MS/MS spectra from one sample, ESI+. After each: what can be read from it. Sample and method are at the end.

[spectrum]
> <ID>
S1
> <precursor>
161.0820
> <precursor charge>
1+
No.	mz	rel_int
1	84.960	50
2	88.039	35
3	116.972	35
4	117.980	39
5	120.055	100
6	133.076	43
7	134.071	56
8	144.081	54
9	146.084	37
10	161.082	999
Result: Best ion formula, uncertain: C8H9N4+. RT 6.5 min.

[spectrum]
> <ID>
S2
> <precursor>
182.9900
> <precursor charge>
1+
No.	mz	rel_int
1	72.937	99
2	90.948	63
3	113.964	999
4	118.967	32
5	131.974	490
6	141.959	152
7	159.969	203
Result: Reads as inorganic or metal-containing ion. RT 6.6 min.

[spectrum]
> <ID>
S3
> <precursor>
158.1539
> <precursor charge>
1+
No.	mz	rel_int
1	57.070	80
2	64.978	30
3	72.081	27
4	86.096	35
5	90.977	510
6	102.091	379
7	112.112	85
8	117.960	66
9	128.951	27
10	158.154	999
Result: Ion C9H20NO+, likely [M+H]+ of C9H19NO; structure open. RT 6.6 min.

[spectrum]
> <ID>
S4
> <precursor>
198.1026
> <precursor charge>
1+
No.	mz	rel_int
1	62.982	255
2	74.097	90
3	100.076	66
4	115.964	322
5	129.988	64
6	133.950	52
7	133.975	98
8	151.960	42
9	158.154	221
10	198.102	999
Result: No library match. Formula: undetermined. RT 6.6 min.

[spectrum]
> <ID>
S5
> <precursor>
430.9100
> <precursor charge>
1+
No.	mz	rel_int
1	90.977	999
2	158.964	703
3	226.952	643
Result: Reads as inorganic or metal-containing ion. RT 6.6 min.

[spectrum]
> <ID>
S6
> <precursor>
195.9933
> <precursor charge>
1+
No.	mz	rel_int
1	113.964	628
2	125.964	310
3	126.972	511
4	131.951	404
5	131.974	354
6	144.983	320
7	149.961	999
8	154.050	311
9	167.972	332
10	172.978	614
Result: Reads as inorganic or metal-containing ion. RT 6.6 min.

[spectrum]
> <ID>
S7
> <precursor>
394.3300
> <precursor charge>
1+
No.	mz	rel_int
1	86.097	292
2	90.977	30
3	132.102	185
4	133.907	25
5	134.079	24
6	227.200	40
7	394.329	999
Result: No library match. Ranked ion formulas (unconfirmed): C24H44NO3+, score 0.31. Fragments with one fitting formula: 132.102 C6H14NO2+, 86.097 C5H12N+. Possible markers: 86.097 (leucine or isoleucine immonium). RT 6.6 min.

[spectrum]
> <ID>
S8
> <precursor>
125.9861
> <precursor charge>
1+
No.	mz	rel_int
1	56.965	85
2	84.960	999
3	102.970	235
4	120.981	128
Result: Likely calcium adduct ion: CaC3H4NO2+. RT 6.6 min.

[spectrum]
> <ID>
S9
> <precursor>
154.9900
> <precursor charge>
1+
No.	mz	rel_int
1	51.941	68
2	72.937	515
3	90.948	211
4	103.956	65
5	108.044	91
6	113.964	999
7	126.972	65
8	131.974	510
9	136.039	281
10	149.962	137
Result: Reads as inorganic or metal-containing ion. RT 6.6 min.

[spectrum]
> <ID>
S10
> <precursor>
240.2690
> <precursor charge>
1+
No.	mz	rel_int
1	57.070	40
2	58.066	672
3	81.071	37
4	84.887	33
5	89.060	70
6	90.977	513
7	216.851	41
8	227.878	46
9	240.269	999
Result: Best ion formula, uncertain: C16H34N+. RT 6.6 min.
Peak assignments: m/z 240.269 C16H34N+ precursor; m/z 81.071 C6H9+ (loss of C10H25N); m/z 58.066 C3H8N+ (loss of C13H26); m/z 57.070 C4H9+ (loss of C12H25N)

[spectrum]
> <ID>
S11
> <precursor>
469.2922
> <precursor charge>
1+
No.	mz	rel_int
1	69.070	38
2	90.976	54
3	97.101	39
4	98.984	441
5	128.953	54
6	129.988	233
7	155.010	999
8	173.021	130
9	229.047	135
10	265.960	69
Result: Probably LPG O-16:1, C22H45O8P, as [M+H]+. RT 6.6 min.
Peak assignments: m/z 229.047 C6H14O7P+; m/z 173.021 C3H10O6P+; m/z 155.010 C3H8O5P+; m/z 98.984 H4O4P+

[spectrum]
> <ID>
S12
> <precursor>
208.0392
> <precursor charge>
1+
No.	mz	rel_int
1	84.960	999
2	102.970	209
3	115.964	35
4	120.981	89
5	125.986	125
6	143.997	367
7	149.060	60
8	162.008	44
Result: Likely calcium adduct ion: CaC7H10N3O2+. RT 6.7 min.

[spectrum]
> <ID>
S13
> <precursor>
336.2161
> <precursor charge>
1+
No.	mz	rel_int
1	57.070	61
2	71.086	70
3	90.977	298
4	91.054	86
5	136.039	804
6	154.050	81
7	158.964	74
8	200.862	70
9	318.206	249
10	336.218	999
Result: Ion C19H30NO4+, likely [M+H]+ of C19H29NO4; structure open. RT 6.7 min.
Peak assignments: m/z 336.218 C19H30NO4+ precursor; m/z 318.206 C19H28NO3+ (loss of H2O); m/z 154.050 C7H8NO3+ (loss of C12H22O); m/z 136.039 C7H6NO2+; m/z 91.054 C7H7+; m/z 71.086 C5H11+; m/z 57.070 C4H9+
Candidates for C19H29NO4 [M+H]+, with the chance of each: 5-(dodecanoylamino)-2-hydroxybenzoic acid, CCCCCCCCCCCC(=O)Nc1ccc(O)c(C(=O)O)c1 (0.19); 4-(dodecanoylamino)-2-hydroxybenzoic acid, CCCCCCCCCCCC(=O)Nc1ccc(C(=O)O)c(O)c1 (0.09); other (0.72)

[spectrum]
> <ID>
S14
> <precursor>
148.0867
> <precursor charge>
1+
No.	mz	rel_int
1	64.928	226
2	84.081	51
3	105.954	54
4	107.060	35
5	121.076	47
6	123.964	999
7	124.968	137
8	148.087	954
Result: Best ion formula, uncertain: C8H10N3+. This scan alone may not settle the call. Much of the strong signal is not assigned to this ion. RT 6.7 min.

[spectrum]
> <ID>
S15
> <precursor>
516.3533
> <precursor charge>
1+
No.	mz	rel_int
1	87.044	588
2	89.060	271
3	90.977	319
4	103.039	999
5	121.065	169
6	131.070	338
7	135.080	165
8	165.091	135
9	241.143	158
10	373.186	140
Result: Tentatively CCCCCCCCCc1ccc(OCCOCCOCCOCCOCCOCC(=O)O)cc1 or a related isomer (C27H46O8, [M+NH4]+). RT 6.7 min.
Peak assignments: m/z 373.186 C18H29O8+ (loss of C9H21N); m/z 241.143 C13H21O4+; m/z 165.091 C10H13O2+; m/z 135.080 C9H11O+; m/z 131.070 C6H11O3+; m/z 121.065 C8H9O+; m/z 103.039 C4H7O3+; m/z 87.044 C4H7O2+
Candidates for C27H46O8 [M+NH4]+, with the chance of each: CCCCCCCCCc1ccc(OCCOCCOCCOCCOCCOCC(=O)O)cc1 (0.34); CCCCCCC(C)(C)c1ccc(OCCOCCOCCOCCOCCOCC(=O)O)cc1 (in silico) (0.03); other (0.63)

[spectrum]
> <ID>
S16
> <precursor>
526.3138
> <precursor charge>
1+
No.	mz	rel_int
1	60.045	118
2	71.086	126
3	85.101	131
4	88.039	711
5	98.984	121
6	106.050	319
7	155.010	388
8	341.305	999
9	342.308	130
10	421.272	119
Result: Tentatively the lipid LPS 18:0 (C24H48NO9P, [M+H]+). RT 6.7 min.
Peak assignments: m/z 421.272 C21H42O6P+ (loss of C3H7NO3); m/z 341.305 C21H41O3+ (loss of C3H8NO6P); m/z 155.010 C3H8O5P+; m/z 106.050 C3H8NO3+; m/z 98.984 H4O4P+; m/z 88.039 C3H6NO2+; m/z 85.101 C6H13+; m/z 71.086 C5H11+; m/z 60.045 C2H6NO+

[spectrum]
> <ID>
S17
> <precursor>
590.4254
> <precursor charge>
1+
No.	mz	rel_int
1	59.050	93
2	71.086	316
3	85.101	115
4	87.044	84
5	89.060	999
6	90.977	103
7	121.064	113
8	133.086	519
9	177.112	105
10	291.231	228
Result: Tentatively CCCCCCCCCc1ccc(OCCOCCOCCOCCOCCOCCOCCOCCO)cc1 or a related isomer (C31H56O9, [M+NH4]+). Class: Phenol ethers. RT 6.7 min.
Peak assignments: m/z 291.231 C19H31O2+; m/z 121.064 C8H9O+; m/z 87.044 C4H7O2+; m/z 85.101 C6H13+; m/z 71.086 C5H11+; m/z 59.050 C3H7O+
Candidates for C31H56O9 [M+NH4]+, with the chance of each: CCCCCCCCCc1ccc(OCCOCCOCCOCCOCCOCCOCCOCCO)cc1 (0.42); CCCCCCC(C)(C)c1ccc(OCCOCCOCCOCCOCCOCCOCCOCCO)cc1 (0.07); CCC(C)CCC(CC)c1ccc(OCCOCCOCCOCCOCCOCCOCCOCCO)cc1 (0.03); other (0.48)

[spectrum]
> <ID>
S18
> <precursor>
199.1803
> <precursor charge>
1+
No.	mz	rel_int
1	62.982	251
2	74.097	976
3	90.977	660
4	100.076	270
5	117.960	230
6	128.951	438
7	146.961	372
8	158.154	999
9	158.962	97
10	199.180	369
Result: Best ion formula, uncertain: C11H23N2O+. RT 6.7 min.
Peak assignments: m/z 199.180 C11H23N2O+ precursor; m/z 158.154 C9H20NO+ (loss of C2H3N); m/z 100.076 C5H10NO+ (loss of C6H13N); m/z 74.097 C4H12N+ (loss of C7H11NO)

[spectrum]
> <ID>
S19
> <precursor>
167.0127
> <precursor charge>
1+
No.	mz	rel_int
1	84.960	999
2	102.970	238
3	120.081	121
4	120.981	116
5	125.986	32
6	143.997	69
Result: Likely calcium adduct ion: CaC5H7N2O2+. RT 6.8 min.

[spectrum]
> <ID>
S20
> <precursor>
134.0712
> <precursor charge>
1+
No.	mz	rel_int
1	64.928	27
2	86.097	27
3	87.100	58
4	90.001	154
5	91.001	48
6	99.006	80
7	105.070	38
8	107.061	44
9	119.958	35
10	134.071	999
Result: Best ion formula, uncertain: C7H8N3+. Possibly formed in the source. RT 6.8 min.

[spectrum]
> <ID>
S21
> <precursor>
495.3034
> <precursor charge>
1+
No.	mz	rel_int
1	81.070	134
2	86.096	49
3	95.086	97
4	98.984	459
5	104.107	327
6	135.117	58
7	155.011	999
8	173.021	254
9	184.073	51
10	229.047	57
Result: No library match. Formula: undetermined. Fragments with one fitting formula: 135.117 C10H15+, 104.107 C5H14NO+, 95.086 C7H11+, 81.070 C6H9+. Possible markers: 104.107 (choline). RT 6.8 min.

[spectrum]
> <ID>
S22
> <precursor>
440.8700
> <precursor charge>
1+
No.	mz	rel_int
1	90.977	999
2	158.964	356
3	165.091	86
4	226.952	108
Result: Reads as inorganic or metal-containing ion. RT 6.8 min.

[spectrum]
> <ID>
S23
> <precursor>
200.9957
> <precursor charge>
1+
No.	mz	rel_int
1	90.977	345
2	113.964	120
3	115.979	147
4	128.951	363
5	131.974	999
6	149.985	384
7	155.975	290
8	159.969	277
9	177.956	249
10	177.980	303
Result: Reads as inorganic or metal-containing ion. RT 6.8 min.

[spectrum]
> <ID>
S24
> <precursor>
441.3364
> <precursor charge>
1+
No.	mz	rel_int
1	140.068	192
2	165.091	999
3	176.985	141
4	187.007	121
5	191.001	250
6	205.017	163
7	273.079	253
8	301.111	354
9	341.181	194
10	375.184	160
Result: Best ion formula, uncertain: C29H45O3+. Much of the strong signal is not assigned to this ion. RT 6.9 min.

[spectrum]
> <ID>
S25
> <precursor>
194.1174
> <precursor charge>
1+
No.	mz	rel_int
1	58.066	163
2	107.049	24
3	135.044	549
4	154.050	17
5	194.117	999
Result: [M]+ of C11H16NO2; best candidate, uncertain: (4-carboxyphenyl)methyl-trimethylazanium, C[N+](C)(C)Cc1ccc(C(=O)O)cc1. RT 6.9 min.
Peak assignments: m/z 194.117 C11H16NO2+ precursor; m/z 135.044 C8H7O2+ (loss of C3H9N); m/z 107.049 C7H7O+ (loss of C4H9NO); m/z 58.066 C3H8N+ (loss of C8H8O2)
Candidates for C11H16NO2 [M]+, with the chance of each: (4-carboxyphenyl)methyl-trimethylazanium, C[N+](C)(C)Cc1ccc(C(=O)O)cc1 (0.58); (3-carboxyphenyl)methyl-trimethylazanium, C[N+](C)(C)Cc1cccc(C(=O)O)c1 (0.06); other (0.36)

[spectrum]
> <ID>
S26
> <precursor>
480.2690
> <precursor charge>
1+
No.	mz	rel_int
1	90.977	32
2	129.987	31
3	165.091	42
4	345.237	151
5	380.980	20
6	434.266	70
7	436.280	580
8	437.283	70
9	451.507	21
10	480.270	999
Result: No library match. Ranked ion formulas (unconfirmed): C24H38N3O7+, score 0.29. Losses from the precursor: CO2 to 436.280. RT 6.9 min.

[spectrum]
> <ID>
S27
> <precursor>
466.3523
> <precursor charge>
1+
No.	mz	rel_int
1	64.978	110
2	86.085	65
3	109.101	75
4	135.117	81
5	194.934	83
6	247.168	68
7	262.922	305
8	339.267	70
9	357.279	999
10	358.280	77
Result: Ion C27H48NO5+, likely [M+NH4]+ of C27H44O5; structure open. RT 6.9 min.
Peak assignments: m/z 357.279 C24H37O2+ (loss of C3H11NO3); m/z 339.267 C24H35O+ (loss of C3H13NO4); m/z 247.168 C16H23O2+; m/z 135.117 C10H15+; m/z 109.101 C8H13+
Candidates for C27H44O5 [M+NH4]+, with the chance of each: CCC(=O)OC1CCC2(C)C(C1)CC(O)C1C2CCC2(C)C(C(C)CCC(=O)O)CCC12 (in silico) (0.07); CCC(=O)OC1CCC2(C)C(CCC3C2CC(O)C2(C)C(C(C)CCC(=O)O)CCC32)C1 (in silico) (0.03); other (0.90)

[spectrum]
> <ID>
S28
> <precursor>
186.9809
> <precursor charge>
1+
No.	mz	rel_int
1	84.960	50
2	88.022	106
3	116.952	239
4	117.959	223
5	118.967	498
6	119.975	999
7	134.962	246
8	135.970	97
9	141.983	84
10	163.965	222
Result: Reads as inorganic or metal-containing ion. RT 6.9 min.

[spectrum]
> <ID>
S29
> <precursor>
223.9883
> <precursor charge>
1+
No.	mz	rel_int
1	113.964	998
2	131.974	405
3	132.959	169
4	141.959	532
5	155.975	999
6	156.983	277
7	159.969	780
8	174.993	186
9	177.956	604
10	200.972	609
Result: Reads as inorganic or metal-containing ion. RT 6.9 min.

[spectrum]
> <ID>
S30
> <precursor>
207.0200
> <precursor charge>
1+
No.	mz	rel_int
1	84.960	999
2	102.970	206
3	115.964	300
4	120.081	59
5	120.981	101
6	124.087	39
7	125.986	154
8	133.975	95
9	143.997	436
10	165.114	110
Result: Likely calcium adduct ion: CaC8H9NO3+. RT 6.9 min.

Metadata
Species: Homo sapiens
Instrument: Q Exactive
Preparation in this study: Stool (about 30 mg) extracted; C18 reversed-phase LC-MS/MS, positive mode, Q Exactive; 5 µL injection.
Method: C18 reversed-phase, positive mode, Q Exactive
Clinical group: inflammatory bowel disease
Material: feces
Project: SEED - Hyperbaric
